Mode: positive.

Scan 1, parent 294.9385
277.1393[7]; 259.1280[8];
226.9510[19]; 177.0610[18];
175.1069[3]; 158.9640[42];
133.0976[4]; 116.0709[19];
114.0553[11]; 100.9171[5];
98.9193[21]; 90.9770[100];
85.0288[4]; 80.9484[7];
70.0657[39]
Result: Likely salt cluster ion: C4H4O8Na5+. RT = 16 s

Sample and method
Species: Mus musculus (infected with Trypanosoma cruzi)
MS platform: Q Exactive
Run details: latitude and longitude as deposited: 35.19 N, 97.44 W; method: polar C18, positive mode, Q Exactive; health: acute Chagas disease; treatment: vehicle; extract: methanol (100%); material: blood plasma
Dataset: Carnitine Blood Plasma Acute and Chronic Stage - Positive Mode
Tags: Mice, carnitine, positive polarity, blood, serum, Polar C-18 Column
